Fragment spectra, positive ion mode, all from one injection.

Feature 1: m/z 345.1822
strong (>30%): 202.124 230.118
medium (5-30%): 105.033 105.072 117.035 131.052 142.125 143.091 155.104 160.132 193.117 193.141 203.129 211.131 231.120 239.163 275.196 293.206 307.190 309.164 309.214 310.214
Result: C19H25N2O4+; most likely C19H24N2O4 as [M+H]+. No structure assigned. Elutes at 4.0 min.

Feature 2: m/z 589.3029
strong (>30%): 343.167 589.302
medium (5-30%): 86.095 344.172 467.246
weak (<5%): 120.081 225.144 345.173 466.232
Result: Tentatively C=CC1=C(C)C(CC2=NC(=Cc3[nH]c(CC4NC(=O)C(C)=C4CC)c(C)c3CCC(=O)O)C(CCC(=O)O)=C2C)NC1=O (C33H40N4O6, [M+H]+). This scan alone may not settle the call. Estimated probability 0.53. Elutes at 4.0 min.
Assigned peaks: 589.302 precursor; 466.232 C26H32N3O5+; 343.167 C19H23N2O4+; 225.144 C8H21N2O5+; 120.081 C8H10N+
Chance of each structure for C33H40N4O6 [M+H]+: C=CC1=C(C)C(CC2=NC(=Cc3[nH]c(CC4NC(=O)C(C)=C4CC)c(C)c3CCC(=O)O)C(CCC(=O)O)=C2C)NC1=O: 53%; none of these: 47%

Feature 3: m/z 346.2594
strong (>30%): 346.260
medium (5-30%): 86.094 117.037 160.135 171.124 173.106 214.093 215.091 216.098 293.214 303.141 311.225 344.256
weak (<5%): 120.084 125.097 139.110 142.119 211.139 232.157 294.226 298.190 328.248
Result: Ion formula probably C18H36NO5+. This scan alone may not settle the call. Elutes at 4.0 min.

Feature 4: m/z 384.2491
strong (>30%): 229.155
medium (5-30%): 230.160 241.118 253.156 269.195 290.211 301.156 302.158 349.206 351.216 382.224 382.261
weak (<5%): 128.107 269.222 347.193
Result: C19H34N3O5+; most likely C19H33N3O5 as [M+H]+. No structure assigned. This scan alone may not settle the call. Estimated probability 0.80. Elutes at 4.0 min.
Assigned peaks: 290.211 C18H28NO2+ (CH6N2O3 lost); 269.222 C15H29N2O2+; 253.156 C13H21N2O3+; 241.118 C11H17N2O4+; 229.155 C11H21N2O3+; 128.107 C7H14NO+

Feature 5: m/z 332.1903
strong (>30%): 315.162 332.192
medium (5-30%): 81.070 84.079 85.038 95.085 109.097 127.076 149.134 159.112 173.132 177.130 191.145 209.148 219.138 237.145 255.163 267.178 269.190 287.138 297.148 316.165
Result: Ion formula probably C16H30NO4S+. This scan alone may not settle the call. Elutes at 4.0 min.

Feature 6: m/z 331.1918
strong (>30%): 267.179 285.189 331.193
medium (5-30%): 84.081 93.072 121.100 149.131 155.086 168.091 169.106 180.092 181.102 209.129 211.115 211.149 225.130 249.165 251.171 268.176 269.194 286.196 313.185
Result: By mass alone: 155.086 C12H11+, 84.081 C5H10N+. Elutes at 4.1 min.

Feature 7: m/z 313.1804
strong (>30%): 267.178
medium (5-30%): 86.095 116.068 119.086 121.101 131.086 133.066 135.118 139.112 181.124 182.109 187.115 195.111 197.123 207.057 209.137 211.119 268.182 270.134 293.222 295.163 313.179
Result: By mass alone: 135.118 C10H15+, 131.086 C10H11+, 121.101 C9H13+, 119.086 C9H11+. Elutes at 4.1 min.

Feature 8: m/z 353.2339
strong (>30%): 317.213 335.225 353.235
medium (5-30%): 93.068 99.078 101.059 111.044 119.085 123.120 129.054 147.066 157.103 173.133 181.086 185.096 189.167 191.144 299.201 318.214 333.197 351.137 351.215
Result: C20H33O5+; most likely C20H32O5 as [M+H]+. No structure assigned. Estimated probability 0.74. Elutes at 4.2 min.
Assigned peaks: 353.235 precursor; 317.213 C20H29O3+ (2 H2O lost); 299.201 C20H27O2+ (3 H2O lost); 191.144 C13H19O+; 185.096 C13H13O+; 181.086 C10H13O3+; 173.133 C13H17+; 147.066 C6H11O4+; 129.054 C6H9O3+; 119.085 C9H11+; 111.044 C6H7O2+; 101.059 C5H9O2+
Chance of each structure: PGI2, CCCCCC(O)C=CC1C(O)CC2OC(=CCCCC(=O)O)CC21 as [M+H]+: 17%; 6-keto-PGF1a, CCCCCC(O)C=CC1C(O)CC(O)C1CC(=O)CCCCC(=O)O as [M+H-H2O]+: 10%; none of these: 73%

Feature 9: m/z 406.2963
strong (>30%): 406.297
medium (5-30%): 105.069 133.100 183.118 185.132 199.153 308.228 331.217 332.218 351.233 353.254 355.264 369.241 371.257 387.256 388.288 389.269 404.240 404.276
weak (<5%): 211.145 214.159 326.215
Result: Ion formula C24H40NO4+; adduct and structure open. Elutes at 4.2 min.

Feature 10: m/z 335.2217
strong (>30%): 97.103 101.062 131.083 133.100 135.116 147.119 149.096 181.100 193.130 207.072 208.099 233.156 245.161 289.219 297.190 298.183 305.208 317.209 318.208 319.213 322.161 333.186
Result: Ion formula probably C20H31O4+. This scan alone may not settle the call. Elutes at 4.2 min.

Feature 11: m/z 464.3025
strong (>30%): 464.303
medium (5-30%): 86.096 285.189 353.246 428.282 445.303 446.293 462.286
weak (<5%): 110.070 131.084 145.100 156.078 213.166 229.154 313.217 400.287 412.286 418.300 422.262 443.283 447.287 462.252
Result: Ion formula C26H42NO6+; adduct and structure open. Elutes at 4.2 min.

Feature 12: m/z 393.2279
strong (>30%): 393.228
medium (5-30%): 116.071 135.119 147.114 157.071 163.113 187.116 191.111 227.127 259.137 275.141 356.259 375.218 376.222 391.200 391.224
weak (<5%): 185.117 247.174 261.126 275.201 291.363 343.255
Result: Ion formula probably C20H34NaO6+. This scan alone may not settle the call. Elutes at 4.2 min.

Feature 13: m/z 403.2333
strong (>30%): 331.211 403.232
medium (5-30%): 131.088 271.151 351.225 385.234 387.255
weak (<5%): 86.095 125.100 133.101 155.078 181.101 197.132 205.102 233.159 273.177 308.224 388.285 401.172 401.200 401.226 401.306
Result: Tentatively Spiroxasone, CC(=O)SC1CC2=CC(=O)CCC2(C)C2CCC3(C)C(CCC34CCCO4)C12 or a related isomer (C24H34O3S, [M+H]+). This scan alone may not settle the call. Estimated probability 0.51. Elutes at 4.2 min.
Assigned peaks: 403.232 precursor; 331.211 C21H31OS+ (C3H4O2 lost); 271.151 C18H23S+; 205.102 C16H13+; 197.132 C15H17+; 181.101 C14H13+; 133.101 C10H13+; 131.088 C7H15S+
Chance of each structure for C24H34O3S [M+H]+: Spiroxasone, CC(=O)SC1CC2=CC(=O)CCC2(C)C2CCC3(C)C(CCC34CCCO4)C12: 33%; CCC(=O)SC1CC2=CC(=O)CCC2(C)C2CCC3(C)C(C(C)=O)CCC3C12: 8%; CC(=O)SC1CC2=CC(=O)CCC2(C)C2C(O)CC3(C)C(=C(C)C)CCC3C12: 7%; CC(=O)C12SC(C)(C)OC1CC1C3CCC4=CC(=O)CCC4(C)C3CCC12C: 6%; none of these: 46%

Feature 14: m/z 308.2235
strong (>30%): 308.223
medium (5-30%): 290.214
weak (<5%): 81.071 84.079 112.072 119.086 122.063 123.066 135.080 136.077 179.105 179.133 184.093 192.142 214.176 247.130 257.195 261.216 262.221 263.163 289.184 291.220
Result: C18H30NO3+; most likely C18H29NO3 as [M+H]+. No structure assigned. Elutes at 4.2 min.

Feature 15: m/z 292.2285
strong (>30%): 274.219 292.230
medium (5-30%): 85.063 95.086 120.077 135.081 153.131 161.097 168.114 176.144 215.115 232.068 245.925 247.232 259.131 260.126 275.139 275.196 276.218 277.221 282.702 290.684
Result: Neutral losses: H2O to 274.219. By mass alone: 135.081 C9H11O+, 95.086 C7H11+. Elutes at 4.2 min.

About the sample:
Organism or sample type: Mus musculus
MS platform: maXis
Strain: C57Bl/6
Extract: ethanol-water (9:1)
Material: feces
Treatment: high-fat diet
Method: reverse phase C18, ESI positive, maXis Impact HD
Antibiotics: none
Time: 11 months
Health: obese no IgA
Genotype: Iga knockout
Study: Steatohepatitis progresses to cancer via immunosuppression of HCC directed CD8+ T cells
